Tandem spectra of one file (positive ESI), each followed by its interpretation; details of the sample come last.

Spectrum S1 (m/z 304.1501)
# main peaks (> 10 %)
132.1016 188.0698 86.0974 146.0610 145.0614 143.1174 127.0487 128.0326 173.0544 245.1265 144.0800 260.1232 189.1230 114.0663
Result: Likely formula C12H21N3O6 ([M+H]+, ion C12H22N3O6+). A better scan would help confirm this. RT 0.9 min.
Annotated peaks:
  260.1232 = C10H18N3O5+
  189.1230 = C8H17N2O3+
  188.0698 = C11H10NO2+
  145.0614 = C5H9N2O3+
  144.0800 = C10H10N+
  143.1174 = C7H15N2O+
  132.1016 = C6H14NO2+
  114.0663 = C4H8N3O+
  86.0974 = C5H12N+

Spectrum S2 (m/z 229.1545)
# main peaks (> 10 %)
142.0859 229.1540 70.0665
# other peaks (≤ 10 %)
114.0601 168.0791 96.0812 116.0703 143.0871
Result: Ion formula C11H21N2O3+; adduct and structure open. A better scan would help confirm this. RT 0.5 min.
Structure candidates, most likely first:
  Tmap, CC(C(=O)N1CCCC1C(=O)[O-])[N+](C)(C)C as [M]+ (0.30)
  C[N+](C)(C)CCC(=O)N1CCCC1C(=O)O as [M]+ (in silico) (0.03)
  something else (0.67)
Annotated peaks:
  229.1540 = C11H21N2O3+ (precursor)
  142.0859 = C7H12NO2+
  116.0703 = C5H10NO2+
  96.0812 = C6H10N+

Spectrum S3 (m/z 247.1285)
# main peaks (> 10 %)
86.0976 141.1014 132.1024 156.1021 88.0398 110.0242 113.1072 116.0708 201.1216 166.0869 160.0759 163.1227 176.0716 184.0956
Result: Likely formula C10H18N2O5 ([M+H]+, ion C10H19N2O5+). Likely class: Carboxylic acids and derivatives. A better scan would help confirm this. RT 0.6 min.
Structure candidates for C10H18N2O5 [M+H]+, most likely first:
  aspartylleucine, CC(C)CC(NC(=O)C(N)CC(=O)O)C(=O)O (0.18)
  Asp-Ile, CCC(C)C(NC(=O)C(N)CC(=O)O)C(=O)O (0.07)
  Leu-Asp, CC(C)CC(N)C(=O)NC(CC(=O)O)C(=O)O (0.04)
  beta-Aspartylleucine, CC(C)CC(NC(=O)CC(N)C(=O)O)C(=O)O (0.04)
  2-[(2-amino-3-carboxypropanoyl)amino]hexanoic acid, CCCCC(NC(=O)C(N)CC(=O)O)C(=O)O (0.04)
  something else (0.63)
Annotated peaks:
  166.0869 = C9H12NO2+
  156.1021 = C8H14NO2+
  141.1014 = C7H13N2O+
  132.1024 = C6H14NO2+
  116.0708 = C5H10NO2+
  113.1072 = C6H13N2+
  110.0242 = C5H4NO2+
  88.0398 = C3H6NO2+

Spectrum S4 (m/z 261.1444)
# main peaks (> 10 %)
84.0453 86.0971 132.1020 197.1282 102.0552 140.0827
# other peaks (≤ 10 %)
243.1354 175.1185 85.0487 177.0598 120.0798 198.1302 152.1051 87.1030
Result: Likely formula C11H20N2O5 ([M+H]+, ion C11H21N2O5+). A better scan would help confirm this. RT 0.7 min.
Structure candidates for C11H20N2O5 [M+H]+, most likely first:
  Glu-Leu, CC(C)CC(NC(=O)C(N)CCC(=O)O)C(=O)O (0.07)
  gamma-Glu-Ile, CCC(C)C(NC(=O)CCC(N)C(=O)O)C(=O)O (0.03)
  something else (0.90)
Annotated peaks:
  197.1282 = C10H17N2O2+
  132.1020 = C6H14NO2+
  120.0798 = C8H10N+
  102.0552 = C4H8NO2+
  86.0971 = C5H12N+
  84.0453 = C4H6NO+

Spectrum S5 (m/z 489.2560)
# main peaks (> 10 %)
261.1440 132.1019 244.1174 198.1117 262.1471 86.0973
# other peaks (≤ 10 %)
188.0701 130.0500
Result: By mass alone: 132.1019 C6H14NO2+, 130.0500 C5H8NO3+. Tentative formulas, best first: C24H38N2NaO7+, score 0.09. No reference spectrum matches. RT 1.0 min.

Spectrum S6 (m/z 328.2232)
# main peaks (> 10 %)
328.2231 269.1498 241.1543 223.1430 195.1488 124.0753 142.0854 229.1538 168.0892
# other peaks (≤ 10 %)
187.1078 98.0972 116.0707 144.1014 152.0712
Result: Ion formula probably C16H30N3O4+. RT 0.7 min.
Annotated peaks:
  328.2231 = C16H30N3O4+ (precursor)
  269.1498 = C13H21N2O4+
  241.1543 = C12H21N2O3+
  229.1538 = C11H21N2O3+
  195.1488 = C11H19N2O+
  187.1078 = C8H15N2O3+
  168.0892 = C8H12N2O2+•
  152.0712 = C8H10NO2+
  144.1014 = C7H14NO2+
  142.0854 = C7H12NO2+
  124.0753 = C7H10NO+
  116.0707 = C5H10NO2+
  98.0972 = C6H12N+

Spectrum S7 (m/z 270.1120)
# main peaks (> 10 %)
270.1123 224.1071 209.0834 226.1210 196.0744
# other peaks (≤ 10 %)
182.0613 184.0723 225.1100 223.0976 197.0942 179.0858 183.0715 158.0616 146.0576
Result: Neutral losses: CH2O2 to 224.1071. Tentative formulas, best first: C16H16NO3+, score 0.89. If right, neutral C16H15NO3, [M+H]+. Assuming C16H16NO3+: main product ions: 224.1071 C15H14NO+, 179.0858 C14H11+. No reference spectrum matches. RT 1.2 min.

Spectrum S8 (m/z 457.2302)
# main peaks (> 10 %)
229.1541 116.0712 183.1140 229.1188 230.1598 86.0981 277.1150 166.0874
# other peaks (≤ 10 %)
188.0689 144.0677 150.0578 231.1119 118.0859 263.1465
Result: By mass alone: 118.0859 C5H12NO2+, 116.0712 C5H10NO2+. Formula: undetermined. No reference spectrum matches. RT 1.0 min.

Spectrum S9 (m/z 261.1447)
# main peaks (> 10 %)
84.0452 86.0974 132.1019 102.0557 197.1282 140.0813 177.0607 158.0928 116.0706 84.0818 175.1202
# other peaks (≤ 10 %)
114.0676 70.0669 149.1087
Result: Likely formula C11H20N2O5 ([M+H]+, ion C11H21N2O5+). A better scan would help confirm this. RT 0.7 min.
Structure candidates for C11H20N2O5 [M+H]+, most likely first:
  Glu-Leu, CC(C)CC(NC(=O)C(N)CCC(=O)O)C(=O)O (0.07)
  gamma-Glu-Ile, CCC(C)C(NC(=O)CCC(N)C(=O)O)C(=O)O (0.03)
  something else (0.90)
Annotated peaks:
  197.1282 = C10H17N2O2+
  132.1019 = C6H14NO2+
  116.0706 = C5H10NO2+
  102.0557 = C4H8NO2+
  86.0974 = C5H12N+
  84.0452 = C4H6NO+

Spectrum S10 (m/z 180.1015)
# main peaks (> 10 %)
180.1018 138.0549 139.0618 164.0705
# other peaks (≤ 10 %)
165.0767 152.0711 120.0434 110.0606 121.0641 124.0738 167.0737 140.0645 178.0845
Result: Ion formula probably C10H14NO2+. This spectrum alone may not be enough to confirm it. RT 1.0 min.
Annotated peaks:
  180.1018 = C10H14NO2+ (precursor)
  164.0705 = C9H10NO2+
  152.0711 = C8H10NO2+
  138.0549 = C7H8NO2+
  121.0641 = C8H9O+
  120.0434 = C7H6NO+
  110.0606 = C6H8NO+

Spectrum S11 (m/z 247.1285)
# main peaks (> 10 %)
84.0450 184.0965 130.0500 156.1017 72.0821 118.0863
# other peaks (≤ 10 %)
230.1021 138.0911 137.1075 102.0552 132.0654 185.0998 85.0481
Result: [M+H]+ of C10H18N2O5; best candidate, uncertain: gamma-glutamylvaline, CC(C)C(NC(=O)CCC(N)C(=O)O)C(=O)O. Likely class: Carboxylic acids and derivatives. RT 0.5 min.
Structure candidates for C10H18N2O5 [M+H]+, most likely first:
  gamma-glutamylvaline, CC(C)C(NC(=O)CCC(N)C(=O)O)C(=O)O (0.56)
  2-amino-5-[[(1S)-1-carboxybutyl]amino]-5-oxopentanoic acid, CCCC(NC(=O)CCC(N)C(=O)O)C(=O)O (0.04)
  H-glu-val-oh, CC(C)C(NC(=O)C(N)CCC(=O)O)C(=O)O (0.03)
  something else (0.37)
Annotated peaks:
  230.1021 = C10H16NO5+
  184.0965 = C9H14NO3+
  156.1017 = C8H14NO2+
  138.0911 = C8H12NO+
  137.1075 = C8H13N2+
  132.0654 = C5H10NO3+
  130.0500 = C5H8NO3+
  118.0863 = C5H12NO2+
  102.0552 = C4H8NO2+
  84.0450 = C4H6NO+

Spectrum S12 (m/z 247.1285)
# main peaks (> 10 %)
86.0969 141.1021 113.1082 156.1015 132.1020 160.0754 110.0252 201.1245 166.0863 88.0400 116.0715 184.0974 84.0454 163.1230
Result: Likely formula C10H18N2O5 ([M+H]+, ion C10H19N2O5+). Likely class: Carboxylic acids and derivatives. A better scan would help confirm this. RT 0.6 min.
Structure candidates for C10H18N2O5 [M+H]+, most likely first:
  aspartylleucine, CC(C)CC(NC(=O)C(N)CC(=O)O)C(=O)O (0.18)
  Asp-Ile, CCC(C)C(NC(=O)C(N)CC(=O)O)C(=O)O (0.07)
  Leu-Asp, CC(C)CC(N)C(=O)NC(CC(=O)O)C(=O)O (0.04)
  beta-Aspartylleucine, CC(C)CC(NC(=O)CC(N)C(=O)O)C(=O)O (0.04)
  2-[(2-amino-3-carboxypropanoyl)amino]hexanoic acid, CCCCC(NC(=O)C(N)CC(=O)O)C(=O)O (0.04)
  something else (0.63)
Annotated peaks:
  184.0974 = C9H14NO3+
  166.0863 = C9H12NO2+
  156.1015 = C8H14NO2+
  141.1021 = C7H13N2O+
  132.1020 = C6H14NO2+
  116.0715 = C5H10NO2+
  113.1082 = C6H13N2+
  88.0400 = C3H6NO2+
  86.0969 = C5H12N+

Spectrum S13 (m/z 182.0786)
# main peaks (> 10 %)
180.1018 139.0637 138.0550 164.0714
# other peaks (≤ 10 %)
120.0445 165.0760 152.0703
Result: By mass alone: 138.0550 C7H8NO2+. Formula: undetermined. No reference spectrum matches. RT 1.1 min.

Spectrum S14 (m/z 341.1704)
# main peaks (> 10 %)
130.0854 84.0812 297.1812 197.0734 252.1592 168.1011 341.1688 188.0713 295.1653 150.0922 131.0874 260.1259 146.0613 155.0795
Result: Ion formula probably C16H25N2O6+. RT 0.9 min.
Annotated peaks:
  341.1688 = C16H25N2O6+ (precursor)
  297.1812 = C15H25N2O4+
  295.1653 = C15H23N2O4+
  252.1592 = C14H22NO3+
  168.1011 = C9H14NO2+
  150.0922 = C9H12NO+
  130.0854 = C6H12NO2+
  84.0812 = C5H10N+

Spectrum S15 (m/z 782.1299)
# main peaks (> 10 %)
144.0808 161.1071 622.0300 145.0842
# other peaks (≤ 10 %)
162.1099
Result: By mass alone: 161.1071 C10H13N2+, 144.0808 C10H10N+. Formula: undetermined. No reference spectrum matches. RT 1.2 min.

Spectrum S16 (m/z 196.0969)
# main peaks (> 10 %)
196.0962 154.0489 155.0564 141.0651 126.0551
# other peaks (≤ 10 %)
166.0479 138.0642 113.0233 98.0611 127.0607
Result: Ion formula probably C10H14NO3+. Another ion of the same compound would help confirm this. RT 1.0 min.
Annotated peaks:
  196.0962 = C10H14NO3+ (precursor)
  154.0489 = C7H8NO3+
  126.0551 = C6H8NO2+
  113.0233 = C5H5O3+

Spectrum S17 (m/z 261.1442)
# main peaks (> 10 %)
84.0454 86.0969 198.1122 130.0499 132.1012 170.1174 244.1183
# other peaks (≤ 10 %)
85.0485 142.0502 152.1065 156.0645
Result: Ion formula C11H21N2O5+; adduct and structure open. Likely class: Carboxylic acids and derivatives. RT 0.9 min.
Annotated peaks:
  244.1183 = C11H18NO5+
  198.1122 = C10H16NO3+
  170.1174 = C9H16NO2+
  156.0645 = C7H10NO3+
  152.1065 = C9H14NO+
  142.0502 = C6H8NO3+
  132.1012 = C6H14NO2+
  130.0499 = C5H8NO3+
  86.0969 = C5H12N+

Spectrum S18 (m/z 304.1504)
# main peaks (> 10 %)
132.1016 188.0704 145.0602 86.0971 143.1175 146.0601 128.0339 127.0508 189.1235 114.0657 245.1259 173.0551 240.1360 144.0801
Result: Likely formula C12H21N3O6 ([M+H]+, ion C12H22N3O6+). RT 0.9 min.
Structure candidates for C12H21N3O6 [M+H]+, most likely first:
  Asp-Gly-Leu, CC(C)CC(NC(=O)CNC(=O)C(N)CC(=O)O)C(=O)O (0.15)
  Asp-Gly-Ile, CCC(C)C(NC(=O)CNC(=O)C(N)CC(=O)O)C(=O)O (0.09)
  something else (0.76)
Annotated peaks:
  189.1235 = C8H17N2O3+
  188.0704 = C11H10NO2+
  173.0551 = C6H9N2O4+
  146.0601 = C9H8NO+
  145.0602 = C5H9N2O3+
  144.0801 = C10H10N+
  143.1175 = C7H15N2O+
  132.1016 = C6H14NO2+
  128.0339 = C5H6NO3+
  127.0508 = C5H7N2O2+
  114.0657 = C4H8N3O+
  86.0971 = C5H12N+

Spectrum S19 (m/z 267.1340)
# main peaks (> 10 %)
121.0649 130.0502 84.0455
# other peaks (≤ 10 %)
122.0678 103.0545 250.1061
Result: Likely gamma-glutamyltyramine, NC(CCC(=O)NCCc1ccc(O)cc1)C(=O)O (C13H18N2O4, [M+H]+). Likely class: Carboxylic acids and derivatives. RT 0.7 min.
Structure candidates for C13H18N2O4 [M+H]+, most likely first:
  gamma-glutamyltyramine, NC(CCC(=O)NCCc1ccc(O)cc1)C(=O)O (0.70)
  NC(=O)CCC(NCCc1ccc(O)cc1)C(=O)O (0.03)
  something else (0.27)
Annotated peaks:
  130.0502 = C5H8NO3+ (piece *C(=O)CCC(N)C(=O)O)
  121.0649 = C8H9O+ (piece *CCc1ccc(O)cc1)
  103.0545 = C8H7+

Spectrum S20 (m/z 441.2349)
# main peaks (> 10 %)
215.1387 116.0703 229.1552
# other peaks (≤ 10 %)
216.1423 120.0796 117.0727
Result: Ion formula probably C20H33N4O7+. RT 0.7 min.
Annotated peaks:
  229.1552 = C11H21N2O3+
  215.1387 = C10H19N2O3+
  116.0703 = C5H10NO2+

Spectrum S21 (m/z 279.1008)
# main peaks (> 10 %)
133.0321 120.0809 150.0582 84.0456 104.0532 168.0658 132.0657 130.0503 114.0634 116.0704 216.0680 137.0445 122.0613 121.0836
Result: Likely gamma-Glutamylmethionine, CSCCC(NC(=O)CCC(N)C(=O)O)C(=O)O (C10H18N2O5S, [M+H]+). Likely class: Carboxylic acids and derivatives. RT 0.6 min.
Structure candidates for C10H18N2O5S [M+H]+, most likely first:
  gamma-Glutamylmethionine, CSCCC(NC(=O)CCC(N)C(=O)O)C(=O)O (0.74)
  something else (0.26)
Annotated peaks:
  216.0680 = C9H14NO3S+
  168.0658 = C8H10NO3+
  150.0582 = C5H12NO2S+ (piece *NC(CCSC)C(=O)O)
  137.0445 = C4H9O5+
  133.0321 = C5H9O2S+ (piece *C(CCSC)C(=O)O)
  132.0657 = C5H10NO3+ (piece *C(=O)CCC(N)C(=O)O)
  130.0503 = C5H8NO3+ (piece *C(=O)CCC(N)C(=O)O)
  120.0809 = C8H10N+
  116.0704 = C5H10NO2+
  104.0532 = C4H10NS+

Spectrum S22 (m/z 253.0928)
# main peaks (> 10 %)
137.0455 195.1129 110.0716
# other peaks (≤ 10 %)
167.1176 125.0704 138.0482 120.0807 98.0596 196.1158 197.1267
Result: [M+H]+ of C10H12N4O4; a weak lead is Deoxyinosine, O=c1[nH]cnc2c1ncn2C1CC(O)C(CO)O1 or something close to it. Likely class: Purine nucleosides. RT 0.5 min.
Structure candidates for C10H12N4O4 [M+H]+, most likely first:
  Deoxyinosine, O=c1[nH]cnc2c1ncn2C1CC(O)C(CO)O1 (0.39)
  1-[4-hydroxy-5-(hydroxymethyl)oxolan-2-yl]-7H-purin-6-one, O=c1c2[nH]cnc2ncn1C1CC(O)C(CO)O1 (0.03)
  something else (0.58)
Annotated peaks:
  137.0455 = C5H5N4O+
  125.0704 = C6H9N2O+
  120.0807 = C8H10N+
  110.0716 = C5H8N3+
  98.0596 = C5H8NO+

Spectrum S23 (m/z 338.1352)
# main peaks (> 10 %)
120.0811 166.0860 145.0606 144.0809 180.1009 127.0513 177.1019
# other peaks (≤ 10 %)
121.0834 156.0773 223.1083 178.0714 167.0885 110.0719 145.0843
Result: Likely Asp-Gly-Phe, NC(CC(=O)O)C(=O)NCC(=O)NC(Cc1ccccc1)C(=O)O or a close isomer (C15H19N3O6, [M+H]+). RT 1.2 min.
Structure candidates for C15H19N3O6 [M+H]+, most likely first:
  Asp-Gly-Phe, NC(CC(=O)O)C(=O)NCC(=O)NC(Cc1ccccc1)C(=O)O (0.72)
  something else (0.28)
Annotated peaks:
  223.1083 = C11H15N2O3+
  180.1009 = C10H14NO2+
  178.0714 = C6H12NO5+
  177.1019 = C10H13N2O+
  166.0860 = C9H12NO2+
  156.0773 = C6H10N3O2+
  145.0606 = C5H9N2O3+
  144.0809 = C10H10N+
  120.0811 = C8H10N+
  110.0719 = C5H8N3+

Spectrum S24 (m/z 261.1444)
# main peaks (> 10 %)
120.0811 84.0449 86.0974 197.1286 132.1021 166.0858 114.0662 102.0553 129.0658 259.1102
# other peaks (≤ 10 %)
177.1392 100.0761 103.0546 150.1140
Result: Ion formula probably C11H21N2O5+. Likely class: Carboxylic acids and derivatives. RT 0.6 min.
Annotated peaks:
  197.1286 = C10H17N2O2+
  166.0858 = C9H12NO2+
  132.1021 = C6H14NO2+
  129.0658 = C5H9N2O2+
  120.0811 = C8H10N+
  103.0546 = C8H7+
  102.0553 = C4H8NO2+
  100.0761 = C5H10NO+
  86.0974 = C5H12N+
  84.0449 = C4H6NO+

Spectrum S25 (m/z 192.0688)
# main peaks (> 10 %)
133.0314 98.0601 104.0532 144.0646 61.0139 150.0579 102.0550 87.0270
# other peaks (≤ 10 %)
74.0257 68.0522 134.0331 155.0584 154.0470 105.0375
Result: Likely N-acetyl-dl-methionine, CSCCC(NC(C)=O)C(=O)O (C7H13NO3S, [M+H]+). RT 1.1 min.
Structure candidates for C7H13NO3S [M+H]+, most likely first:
  N-acetyl-dl-methionine, CSCCC(NC(C)=O)C(=O)O (0.87)
  something else (0.13)
Annotated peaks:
  150.0579 = C5H12NO2S+
  144.0646 = C6H10NO3+
  133.0314 = C5H9O2S+ (piece *C(CCSC)C(=O)O)
  105.0375 = C4H9OS+
  104.0532 = C4H10NS+
  102.0550 = C4H8NO2+
  98.0601 = C5H8NO+
  87.0270 = C4H7S+

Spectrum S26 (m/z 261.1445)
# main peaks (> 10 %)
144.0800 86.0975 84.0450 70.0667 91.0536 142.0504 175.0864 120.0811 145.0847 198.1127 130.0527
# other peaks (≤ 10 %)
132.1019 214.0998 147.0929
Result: Likely formula C11H20N2O5 ([M+H]+, ion C11H21N2O5+). Likely class: Carboxylic acids and derivatives. RT 1.2 min.
Structure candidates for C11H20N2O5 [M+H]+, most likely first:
  gamma-Glu-Ile, CCC(C)C(NC(=O)CCC(N)C(=O)O)C(=O)O (0.34)
  gamma-Glutamylleucine, CC(C)CC(NC(=O)CCC(N)C(=O)O)C(=O)O (0.11)
  2-[[(4S)-4-amino-4-carboxybutanoyl]amino]hexanoic acid, CCCCC(NC(=O)CCC(N)C(=O)O)C(=O)O (0.08)
  Glu-Leu, CC(C)CC(NC(=O)C(N)CCC(=O)O)C(=O)O (0.05)
  something else (0.42)
Annotated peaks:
  198.1127 = C10H16NO3+
  175.0864 = C10H11N2O+
  144.0800 = C10H10N+
  142.0504 = C6H8NO3+
  132.1019 = C6H14NO2+
  130.0527 = C8H6N2+•
  120.0811 = C8H10N+
  91.0536 = C7H7+
  84.0450 = C4H6NO+

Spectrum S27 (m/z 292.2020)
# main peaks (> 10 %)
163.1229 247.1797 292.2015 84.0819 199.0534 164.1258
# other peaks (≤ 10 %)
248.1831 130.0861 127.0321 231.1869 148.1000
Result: Neutral losses: CH3NO to 247.1797. By mass alone: 163.1229 C10H15N2+, 130.0861 C6H12NO2+. Tentative formulas, best first: C16H26N3O2+, score 0.30. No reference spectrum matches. RT 0.7 min.

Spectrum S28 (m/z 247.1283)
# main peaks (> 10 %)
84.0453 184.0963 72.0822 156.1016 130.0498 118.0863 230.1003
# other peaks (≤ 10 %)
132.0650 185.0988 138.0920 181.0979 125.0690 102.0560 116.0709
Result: [M+H]+ of C10H18N2O5; best candidate, uncertain: gamma-glutamylvaline, CC(C)C(NC(=O)CCC(N)C(=O)O)C(=O)O. Likely class: Carboxylic acids and derivatives. RT 0.5 min.
Structure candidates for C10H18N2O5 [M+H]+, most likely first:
  gamma-glutamylvaline, CC(C)C(NC(=O)CCC(N)C(=O)O)C(=O)O (0.54)
  2-amino-5-[[(1S)-1-carboxybutyl]amino]-5-oxopentanoic acid, CCCC(NC(=O)CCC(N)C(=O)O)C(=O)O (0.04)
  H-glu-val-oh, CC(C)C(NC(=O)C(N)CCC(=O)O)C(=O)O (0.03)
  something else (0.39)
Annotated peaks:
  184.0963 = C9H14NO3+
  181.0979 = C9H13N2O2+
  156.1016 = C8H14NO2+
  138.0920 = C8H12NO+
  132.0650 = C5H10NO3+
  130.0498 = C5H8NO3+
  118.0863 = C5H12NO2+
  116.0709 = C5H10NO2+
  84.0453 = C4H6NO+

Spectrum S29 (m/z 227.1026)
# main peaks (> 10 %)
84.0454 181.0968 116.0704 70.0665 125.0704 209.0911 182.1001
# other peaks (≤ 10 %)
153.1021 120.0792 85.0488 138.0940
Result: Likely formula C10H14N2O4 ([M+H]+, ion C10H15N2O4+). A better scan would help confirm this. RT 0.6 min.
Structure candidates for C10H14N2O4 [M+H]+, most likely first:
  Cyclo(Pro-Glu), O=C(O)CCC1NC(=O)C2CCCN2C1=O (0.48)
  CC(C(=O)O)N1CC(=O)N2CCCC2C1=O (0.04)
  something else (0.48)
Annotated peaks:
  209.0911 = C10H13N2O3+
  181.0968 = C9H13N2O2+
  153.1021 = C8H13N2O+
  125.0704 = C6H9N2O+
  116.0704 = C5H10NO2+
  84.0454 = C4H6NO+

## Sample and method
Source given for the study: food metagenome
Acquired on: maXis
Material: food
Method: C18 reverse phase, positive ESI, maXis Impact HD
Title: GFOP - Food - Plate1-26;28
Repository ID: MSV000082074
